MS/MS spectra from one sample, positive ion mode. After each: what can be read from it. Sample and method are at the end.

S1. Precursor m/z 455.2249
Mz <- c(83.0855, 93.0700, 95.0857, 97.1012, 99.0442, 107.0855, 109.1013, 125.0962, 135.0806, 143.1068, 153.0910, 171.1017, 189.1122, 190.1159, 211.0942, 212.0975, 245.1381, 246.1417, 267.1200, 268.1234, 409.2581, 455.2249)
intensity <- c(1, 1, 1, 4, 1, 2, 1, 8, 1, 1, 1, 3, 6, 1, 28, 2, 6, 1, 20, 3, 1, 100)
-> Best ion formula, uncertain: C21H36NaO9+. RT = 183 s.
Annotated peaks: 83.0855 C6H11+ | 97.1012 C7H13+ | 107.0855 C8H11+ | 125.0962 C8H13O+ | 171.1017 C9H15O3+ | 189.1122 C9H17O4+ | 211.0942 C9H16NaO4+ | 245.1381 C12H21O5+ | 267.1200 C12H20NaO5+ | 455.2249 C21H36NaO9+ (precursor)

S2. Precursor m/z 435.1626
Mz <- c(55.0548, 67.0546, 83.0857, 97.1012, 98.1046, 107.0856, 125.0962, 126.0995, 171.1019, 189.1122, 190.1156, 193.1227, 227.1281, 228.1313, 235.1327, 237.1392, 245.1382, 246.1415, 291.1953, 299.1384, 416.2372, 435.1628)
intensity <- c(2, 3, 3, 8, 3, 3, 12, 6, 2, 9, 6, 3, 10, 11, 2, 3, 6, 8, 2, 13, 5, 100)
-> Ion C20H28NaO9+, likely [M+Na]+ of C20H28O9; structure open. Another ion of the same compound would help confirm this. RT = 184 s.
Annotated peaks: 55.0548 C4H7+ | 67.0546 C5H7+ | 83.0857 C6H11+ | 97.1012 C7H13+ | 107.0856 C8H11+ | 125.0962 C8H13O+ | 171.1019 C9H15O3+ | 189.1122 C9H17O4+ | 193.1227 C12H17O2+ | 227.1281 C12H19O4+ | 235.1327 C14H19O3+ | 245.1382 C12H21O5+ | 246.1415 C19H18+• | 435.1628 C20H28NaO9+ (precursor)

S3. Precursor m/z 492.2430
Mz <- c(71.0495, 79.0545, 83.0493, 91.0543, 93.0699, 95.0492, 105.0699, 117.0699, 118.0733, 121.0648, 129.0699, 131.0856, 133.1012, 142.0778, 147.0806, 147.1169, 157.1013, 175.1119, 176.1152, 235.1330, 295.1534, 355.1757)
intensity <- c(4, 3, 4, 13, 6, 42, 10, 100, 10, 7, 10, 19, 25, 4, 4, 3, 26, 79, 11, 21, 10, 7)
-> Ion C22H38NO11+, likely [M+NH4]+ of C22H34O11; structure open. RT = 184 s.
Annotated peaks: 91.0543 C7H7+ | 93.0699 C7H9+ | 95.0492 C6H7O+ | 105.0699 C8H9+ | 117.0699 C9H9+ | 121.0648 C8H9O+ | 129.0699 C10H9+ | 131.0856 C10H11+ | 133.1012 C10H13+ | 147.0806 C10H11O+ | 157.1013 C12H13+ | 175.1119 C12H15O+ | 235.1330 C14H19O3+ | 295.1534 C16H23O5+ | 355.1757 C18H27O7+

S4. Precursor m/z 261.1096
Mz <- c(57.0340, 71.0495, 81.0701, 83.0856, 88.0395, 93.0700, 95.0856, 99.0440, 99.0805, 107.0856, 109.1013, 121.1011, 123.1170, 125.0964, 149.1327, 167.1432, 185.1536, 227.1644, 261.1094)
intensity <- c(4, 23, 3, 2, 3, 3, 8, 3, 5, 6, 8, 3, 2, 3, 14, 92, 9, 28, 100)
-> Composition C13H18NaO4+; not identified further. Another ion of the same compound would help confirm this. RT = 184 s

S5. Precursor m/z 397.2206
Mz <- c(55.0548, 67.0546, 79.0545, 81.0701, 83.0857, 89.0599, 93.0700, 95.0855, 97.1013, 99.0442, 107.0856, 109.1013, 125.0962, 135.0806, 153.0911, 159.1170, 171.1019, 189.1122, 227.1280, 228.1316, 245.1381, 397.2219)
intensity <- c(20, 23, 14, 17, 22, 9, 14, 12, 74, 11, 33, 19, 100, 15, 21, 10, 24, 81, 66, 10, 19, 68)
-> Small ions: 159.1170 C12H15+, 109.1013 C8H13+, 107.0856 C8H11+, 97.1013 C7H13+, 95.0855 C7H11+, 93.0700 C7H9+, 89.0599 C4H9O2+, 83.0857 C6H11+, 81.0701 C6H9+, 79.0545 C6H7+, 67.0546 C5H7+, 55.0548 C4H7+. Tentative formulas, best first: C21H33O7+ 0.34. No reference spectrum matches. RT = 185 s

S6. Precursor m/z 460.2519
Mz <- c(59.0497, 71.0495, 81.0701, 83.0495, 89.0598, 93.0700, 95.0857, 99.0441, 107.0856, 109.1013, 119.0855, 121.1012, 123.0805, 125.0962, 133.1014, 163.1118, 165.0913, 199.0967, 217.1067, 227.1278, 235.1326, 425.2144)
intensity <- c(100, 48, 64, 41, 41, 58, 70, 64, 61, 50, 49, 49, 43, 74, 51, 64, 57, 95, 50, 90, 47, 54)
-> Best ion formula, uncertain: C22H38NO9+. RT = 186 s.
Annotated peaks: 59.0497 C3H7O+ | 71.0495 C4H7O+ | 81.0701 C6H9+ | 83.0495 C5H7O+ | 89.0598 C4H9O2+ | 93.0700 C7H9+ | 95.0857 C7H11+ | 99.0441 C5H7O2+ | 107.0856 C8H11+ | 109.1013 C8H13+ | 119.0855 C9H11+ | 121.1012 C9H13+ | 123.0805 C8H11O+ | 125.0962 C8H13O+ | 133.1014 C10H13+ | 163.1118 C11H15O+ | 165.0913 C10H13O2+ | 199.0967 C10H15O4+ | 217.1067 C10H17O5+ | 227.1278 C12H19O4+ | 235.1326 C14H19O3+

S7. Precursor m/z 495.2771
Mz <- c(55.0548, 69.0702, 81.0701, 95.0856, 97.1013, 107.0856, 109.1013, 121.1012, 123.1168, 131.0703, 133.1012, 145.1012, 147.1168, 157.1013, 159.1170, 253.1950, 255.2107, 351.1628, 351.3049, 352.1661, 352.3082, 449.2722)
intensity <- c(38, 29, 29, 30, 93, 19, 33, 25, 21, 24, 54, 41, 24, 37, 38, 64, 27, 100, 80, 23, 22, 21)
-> Neutral losses: CH2O2 to 449.2722. Tentative formulas, best first: C27H43O6S+ 0.55. If C27H43O6S+: fragment formulas: 449.2722 C26H41O4S+, 351.3049 C26H39+, 351.1628 C19H27O4S+, 255.2107 C19H27+, 253.1950 C19H25+, 159.1170 C12H15+, 157.1013 C12H13+, 147.1168 C11H15+, 145.1012 C11H13+, 133.1012 C10H13+, 131.0703 C6H11O3+, 123.1168 C9H15+, 121.1012 C9H13+, 109.1013 C8H13+, 107.0856 C8H11+, 97.1013 C7H13+, 95.0856 C7H11+, 81.0701 C6H9+, 69.0702 C5H9+, 55.0548 C4H7+. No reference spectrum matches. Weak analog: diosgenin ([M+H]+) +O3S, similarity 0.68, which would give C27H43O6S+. RT = 186 s

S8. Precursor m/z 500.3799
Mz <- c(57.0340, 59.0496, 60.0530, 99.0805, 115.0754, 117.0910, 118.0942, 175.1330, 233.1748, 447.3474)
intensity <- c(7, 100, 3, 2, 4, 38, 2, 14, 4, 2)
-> Likely PPG (8), CC(O)COC(C)COC(C)COC(C)COC(C)COC(C)COC(C)COC(C)CO (C24H50O9, [M+NH4]+). RT = 187 s.
Structure candidates for C24H50O9 [M+NH4]+, most likely first: 0.72 PPG (8), CC(O)COC(C)COC(C)COC(C)COC(C)COC(C)COC(C)COC(C)CO | 0.06 CC(O)COC(C)COC(C)COC(C)COCC(C)OCC(C)OCC(C)OCC(C)O | 0.22 something else
Annotated peaks: 57.0340 C3H5O+ | 59.0496 C3H7O+ | 117.0910 C6H13O2+ | 175.1330 C9H19O3+ | 233.1748 C12H25O4+

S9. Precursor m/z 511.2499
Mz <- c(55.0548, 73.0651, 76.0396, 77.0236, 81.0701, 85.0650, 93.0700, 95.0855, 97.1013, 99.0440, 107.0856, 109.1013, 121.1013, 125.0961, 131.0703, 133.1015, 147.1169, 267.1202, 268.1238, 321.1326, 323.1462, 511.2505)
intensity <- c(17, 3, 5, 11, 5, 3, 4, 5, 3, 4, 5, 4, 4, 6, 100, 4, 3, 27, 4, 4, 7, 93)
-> Ion C24H40NaO10+, likely [M+Na]+ of C24H40O10; structure open. This scan alone may not settle the call. RT = 187 s.
Annotated peaks: 55.0548 C4H7+ | 77.0236 C2H5O3+ | 81.0701 C6H9+ | 93.0700 C7H9+ | 95.0855 C7H11+ | 99.0440 C5H7O2+ | 107.0856 C8H11+ | 109.1013 C8H13+ | 125.0961 C8H13O+ | 131.0703 C6H11O3+ | 133.1015 C10H13+ | 267.1202 C12H20NaO5+ | 321.1326 C15H22NaO6+ | 323.1462 C15H24NaO6+ | 511.2505 C24H40NaO10+ (precursor)

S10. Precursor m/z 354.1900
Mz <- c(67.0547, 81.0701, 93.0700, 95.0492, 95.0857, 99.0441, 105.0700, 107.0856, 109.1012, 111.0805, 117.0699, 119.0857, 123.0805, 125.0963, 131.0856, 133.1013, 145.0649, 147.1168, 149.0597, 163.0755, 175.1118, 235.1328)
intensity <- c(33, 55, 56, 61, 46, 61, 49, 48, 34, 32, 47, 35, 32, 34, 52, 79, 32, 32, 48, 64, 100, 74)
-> Best ion formula, uncertain: C16H29NNaO6+. Another ion of the same compound would help confirm this. RT = 187 s.
Annotated peaks: 67.0547 C5H7+ | 81.0701 C6H9+ | 93.0700 C7H9+ | 95.0492 C6H7O+ | 95.0857 C7H11+ | 99.0441 C5H7O2+ | 105.0700 C8H9+ | 107.0856 C8H11+ | 109.1012 C8H13+ | 111.0805 C7H11O+ | 117.0699 C9H9+ | 119.0857 C9H11+ | 123.0805 C8H11O+ | 125.0963 C8H13O+ | 131.0856 C10H11+ | 133.1013 C10H13+ | 145.0649 C10H9O+ | 147.1168 C11H15+ | 149.0597 C9H9O2+ | 163.0755 C10H11O2+ | 175.1118 C12H15O+ | 235.1328 C14H19O3+

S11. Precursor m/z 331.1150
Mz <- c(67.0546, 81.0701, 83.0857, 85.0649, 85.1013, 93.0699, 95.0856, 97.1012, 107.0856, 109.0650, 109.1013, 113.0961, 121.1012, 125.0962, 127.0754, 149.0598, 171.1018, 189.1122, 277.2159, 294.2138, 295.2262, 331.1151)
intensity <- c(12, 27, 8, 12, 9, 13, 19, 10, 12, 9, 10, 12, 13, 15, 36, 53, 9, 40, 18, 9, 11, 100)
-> Small ions: 121.1012 C9H13+, 109.1013 C8H13+, 107.0856 C8H11+, 97.1012 C7H13+, 95.0856 C7H11+, 93.0699 C7H9+, 85.1013 C6H13+, 83.0857 C6H11+, 81.0701 C6H9+, 67.0546 C5H7+. Tentative formulas, best first: C13H19N2O8+ 0.10. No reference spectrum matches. RT = 187 s

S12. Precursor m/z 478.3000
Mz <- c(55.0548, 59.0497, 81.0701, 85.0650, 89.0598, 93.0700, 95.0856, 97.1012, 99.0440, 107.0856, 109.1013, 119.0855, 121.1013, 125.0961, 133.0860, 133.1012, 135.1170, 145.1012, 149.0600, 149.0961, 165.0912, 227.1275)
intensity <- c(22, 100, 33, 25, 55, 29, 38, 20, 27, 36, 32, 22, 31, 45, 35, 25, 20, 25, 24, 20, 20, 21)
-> Ion C23H44NO9+, likely [M+NH4]+ of C23H40O9; structure open. RT = 188 s.
Annotated peaks: 55.0548 C4H7+ | 59.0497 C3H7O+ | 81.0701 C6H9+ | 85.0650 C5H9O+ | 89.0598 C4H9O2+ | 93.0700 C7H9+ | 95.0856 C7H11+ | 97.1012 C7H13+ | 99.0440 C5H7O2+ | 107.0856 C8H11+ | 109.1013 C8H13+ | 119.0855 C9H11+ | 121.1013 C9H13+ | 125.0961 C8H13O+ | 133.0860 C6H13O3+ | 133.1012 C10H13+ | 135.1170 C10H15+ | 145.1012 C11H13+ | 149.0600 C9H9O2+ | 149.0961 C10H13O+ | 165.0912 C10H13O2+ | 227.1275 C12H19O4+

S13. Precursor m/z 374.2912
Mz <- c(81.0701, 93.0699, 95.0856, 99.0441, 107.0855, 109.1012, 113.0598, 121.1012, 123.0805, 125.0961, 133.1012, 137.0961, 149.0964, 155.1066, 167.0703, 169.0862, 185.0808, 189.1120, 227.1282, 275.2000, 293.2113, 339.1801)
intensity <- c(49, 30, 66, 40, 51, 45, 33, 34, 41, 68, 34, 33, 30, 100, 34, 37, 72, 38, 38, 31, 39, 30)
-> Best ion formula, uncertain: C20H40NO5+. RT = 189 s.
Annotated peaks: 81.0701 C6H9+ | 93.0699 C7H9+ | 95.0856 C7H11+ | 99.0441 C5H7O2+ | 107.0855 C8H11+ | 109.1012 C8H13+ | 113.0598 C6H9O2+ | 121.1012 C9H13+ | 123.0805 C8H11O+ | 125.0961 C8H13O+ | 133.1012 C10H13+ | 137.0961 C9H13O+ | 149.0964 C10H13O+ | 155.1066 C9H15O2+ | 167.0703 C9H11O3+ | 169.0862 C9H13O3+ | 185.0808 C9H13O4+ | 189.1120 C9H17O4+ | 275.2000 C18H27O2+ (C2H13NO3 lost) | 293.2113 C18H29O3+ (C2H11NO2 lost)

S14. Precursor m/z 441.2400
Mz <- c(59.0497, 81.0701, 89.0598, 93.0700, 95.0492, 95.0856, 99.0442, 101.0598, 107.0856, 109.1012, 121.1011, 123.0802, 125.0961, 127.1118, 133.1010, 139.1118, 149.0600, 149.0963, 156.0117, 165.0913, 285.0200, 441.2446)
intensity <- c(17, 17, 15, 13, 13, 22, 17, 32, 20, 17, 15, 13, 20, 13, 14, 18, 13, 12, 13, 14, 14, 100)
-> Small ions: 133.1010 C10H13+, 121.1011 C9H13+, 109.1012 C8H13+, 107.0856 C8H11+, 95.0856 C7H11+, 93.0700 C7H9+, 89.0598 C4H9O2+, 81.0701 C6H9+, 59.0497 C3H7O+. Possible markers: 89.0598 (polyethylene glycol unit). Tentative formulas, best first: C23H38O6P+ 0.27. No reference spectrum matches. RT = 189 s

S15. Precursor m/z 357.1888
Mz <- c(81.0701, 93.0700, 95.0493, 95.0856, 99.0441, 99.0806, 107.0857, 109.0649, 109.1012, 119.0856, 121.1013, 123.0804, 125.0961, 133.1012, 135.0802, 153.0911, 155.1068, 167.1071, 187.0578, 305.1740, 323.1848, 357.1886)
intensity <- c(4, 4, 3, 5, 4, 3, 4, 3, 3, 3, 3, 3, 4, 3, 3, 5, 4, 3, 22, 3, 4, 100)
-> Ion C16H30NaO7+, likely [M+Na]+ of C16H30O7; structure open. RT = 190 s.
Annotated peaks: 81.0701 C6H9+ | 93.0700 C7H9+ | 95.0493 C6H7O+ | 95.0856 C7H11+ | 99.0441 C5H7O2+ | 99.0806 C6H11O+ | 107.0857 C8H11+ | 109.0649 C7H9O+ | 109.1012 C8H13+ | 119.0856 C9H11+ | 121.1013 C9H13+ | 123.0804 C8H11O+ | 125.0961 C8H13O+ | 133.1012 C10H13+ | 135.0802 C9H11O+ | 153.0911 C9H13O2+ | 155.1068 C9H15O2+ | 167.1071 C10H15O2+ | 187.0578 C6H12NaO5+ | 357.1886 C16H30NaO7+ (precursor)

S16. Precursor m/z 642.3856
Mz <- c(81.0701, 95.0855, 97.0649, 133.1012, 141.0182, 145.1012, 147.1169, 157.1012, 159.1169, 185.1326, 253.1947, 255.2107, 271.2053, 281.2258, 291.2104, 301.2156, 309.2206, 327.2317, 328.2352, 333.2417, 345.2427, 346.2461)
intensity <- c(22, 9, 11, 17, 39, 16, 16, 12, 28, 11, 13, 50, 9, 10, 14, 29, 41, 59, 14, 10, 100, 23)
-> Small ions: 159.1169 C12H15+, 157.1012 C12H13+, 147.1169 C11H15+, 145.1012 C11H13+, 133.1012 C10H13+, 95.0855 C7H11+, 81.0701 C6H9+. Tentative formulas, best first: C33H56NO11+ 0.31. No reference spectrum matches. RT = 190 s

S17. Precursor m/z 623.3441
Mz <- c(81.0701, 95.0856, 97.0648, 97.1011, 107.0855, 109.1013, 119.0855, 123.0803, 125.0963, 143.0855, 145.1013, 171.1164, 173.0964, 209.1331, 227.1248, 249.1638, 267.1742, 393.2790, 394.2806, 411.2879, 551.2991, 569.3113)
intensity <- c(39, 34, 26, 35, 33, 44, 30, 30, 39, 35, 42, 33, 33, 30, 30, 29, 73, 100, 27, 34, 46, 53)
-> Best ion formula, uncertain: C33H51O11+. RT = 190 s.
Annotated peaks: 81.0701 C6H9+ | 95.0856 C7H11+ | 97.0648 C6H9O+ | 97.1011 C7H13+ | 107.0855 C8H11+ | 109.1013 C8H13+ | 119.0855 C9H11+ | 123.0803 C8H11O+ | 125.0963 C8H13O+ | 143.0855 C11H11+ | 145.1013 C11H13+ | 171.1164 C13H15+ | 173.0964 C12H13O+ | 209.1331 C16H17+ | 249.1638 C19H21+ | 267.1742 C19H23O+ | 393.2790 C27H37O2+ | 411.2879 C27H39O3+ | 551.2991 C33H43O7+ (H8O4 lost) | 569.3113 C33H45O8+ (3 H2O lost)

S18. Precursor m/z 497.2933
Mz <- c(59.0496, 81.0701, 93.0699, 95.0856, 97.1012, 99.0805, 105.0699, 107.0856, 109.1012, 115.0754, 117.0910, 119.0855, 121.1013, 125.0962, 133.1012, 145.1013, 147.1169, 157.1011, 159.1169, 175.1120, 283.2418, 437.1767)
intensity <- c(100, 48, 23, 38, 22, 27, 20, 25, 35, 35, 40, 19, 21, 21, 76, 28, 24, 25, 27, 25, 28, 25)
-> Small ions: 159.1169 C12H15+, 157.1011 C12H13+, 147.1169 C11H15+, 145.1013 C11H13+, 133.1012 C10H13+, 121.1013 C9H13+, 119.0855 C9H11+, 109.1012 C8H13+, 107.0856 C8H11+, 105.0699 C8H9+, 97.1012 C7H13+, 95.0856 C7H11+, 93.0699 C7H9+, 81.0701 C6H9+, 59.0496 C3H7O+. Tentative formulas, best first: C27H45O6S+ 0.20. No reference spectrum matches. RT = 190 s

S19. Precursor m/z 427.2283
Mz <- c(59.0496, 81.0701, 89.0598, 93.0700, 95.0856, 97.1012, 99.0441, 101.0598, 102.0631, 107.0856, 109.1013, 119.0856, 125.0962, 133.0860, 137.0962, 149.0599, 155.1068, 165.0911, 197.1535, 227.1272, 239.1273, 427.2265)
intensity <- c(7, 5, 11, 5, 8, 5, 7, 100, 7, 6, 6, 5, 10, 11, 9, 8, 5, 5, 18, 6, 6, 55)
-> Small ions: 119.0856 C9H11+, 109.1013 C8H13+, 107.0856 C8H11+, 97.1012 C7H13+, 95.0856 C7H11+, 93.0700 C7H9+, 89.0598 C4H9O2+, 59.0496 C3H7O+. Tentative formulas, best first: C17H35N2O10+ 0.16. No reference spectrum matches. RT = 190 s

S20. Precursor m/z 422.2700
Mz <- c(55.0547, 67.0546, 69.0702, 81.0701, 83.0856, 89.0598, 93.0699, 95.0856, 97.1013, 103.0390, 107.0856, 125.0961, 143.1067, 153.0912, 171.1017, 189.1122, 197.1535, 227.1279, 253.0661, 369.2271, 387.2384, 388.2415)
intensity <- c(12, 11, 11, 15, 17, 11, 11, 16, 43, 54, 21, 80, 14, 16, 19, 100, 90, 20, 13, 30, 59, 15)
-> Small ions: 107.0856 C8H11+, 103.0390 C4H7O3+, 97.1013 C7H13+, 95.0856 C7H11+, 93.0699 C7H9+, 89.0598 C4H9O2+, 83.0856 C6H11+, 81.0701 C6H9+, 69.0702 C5H9+, 67.0546 C5H7+, 55.0547 C4H7+. No formula scored well. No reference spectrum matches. RT = 191 s

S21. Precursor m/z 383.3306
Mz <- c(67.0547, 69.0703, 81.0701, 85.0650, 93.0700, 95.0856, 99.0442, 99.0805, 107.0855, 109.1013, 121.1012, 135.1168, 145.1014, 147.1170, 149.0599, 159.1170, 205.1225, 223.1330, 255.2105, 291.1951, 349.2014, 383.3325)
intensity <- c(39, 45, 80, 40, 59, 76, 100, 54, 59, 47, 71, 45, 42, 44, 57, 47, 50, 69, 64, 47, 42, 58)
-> Best ion formula, uncertain: C27H43O+. RT = 191 s.
Structure candidates, most likely first: 0.17 alfacalcidol, C=C1C(=CC=C2CCCC3(C)C2CCC3C(C)CCCC(C)C)CC(O)CC1O as [M+H-H2O]+ | 0.08 7alpha,25-dihydroxycholesterol, CC(CCCC(C)(C)O)C1CCC2C3C(O)C=C4CC(O)CCC4(C)C3CCC12C as [M+H-2H2O]+ | 0.07 25-Dehydrovitamin D3, C=C(C)CCCC(C)C1CCC2C(=CC=C3CC(O)CCC3=C)CCCC21C as [M+H]+ | 0.03 CC(C)=CC=CC(C)C1CCC2C3CC=C4CCCC(O)C4(C)C3CCC12C as [M+H]+ | 0.65 something else
Annotated peaks: 67.0547 C5H7+ | 69.0703 C5H9+ | 81.0701 C6H9+ | 85.0650 C5H9O+ | 93.0700 C7H9+ | 95.0856 C7H11+ | 99.0805 C6H11O+ | 107.0855 C8H11+ | 109.1013 C8H13+ | 121.1012 C9H13+ | 135.1168 C10H15+ | 145.1014 C11H13+ | 147.1170 C11H15+ | 159.1170 C12H15+ | 255.2105 C19H27+ | 383.3325 C27H43O+ (precursor)

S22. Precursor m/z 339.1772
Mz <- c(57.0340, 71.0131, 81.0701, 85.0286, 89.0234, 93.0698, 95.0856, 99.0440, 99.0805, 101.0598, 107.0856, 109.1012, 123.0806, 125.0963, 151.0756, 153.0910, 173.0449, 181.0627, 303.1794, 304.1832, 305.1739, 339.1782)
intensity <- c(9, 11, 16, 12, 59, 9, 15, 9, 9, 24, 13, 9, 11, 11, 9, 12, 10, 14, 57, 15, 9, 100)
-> Ion C16H28NaO6+, likely [M+Na]+ of C16H28O6; structure open. Another ion of the same compound would help confirm this. RT = 191 s.
Annotated peaks: 57.0340 C3H5O+ | 71.0131 C3H3O2+ | 81.0701 C6H9+ | 85.0286 C4H5O2+ | 89.0234 C3H5O3+ | 93.0698 C7H9+ | 95.0856 C7H11+ | 99.0440 C5H7O2+ | 99.0805 C6H11O+ | 101.0598 C5H9O2+ | 107.0856 C8H11+ | 109.1012 C8H13+ | 123.0806 C8H11O+ | 125.0963 C8H13O+ | 151.0756 C9H11O2+ | 153.0910 C9H13O2+ | 173.0449 C7H9O5+ | 339.1782 C16H28NaO6+ (precursor)

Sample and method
Source: Homo sapiens
Acquired on: Q Exactive
Sample metadata: time: day 3; extract: ethanol-water (9:1); method: C18 reverse phase, positive ESI, Q Exactive; material: feces
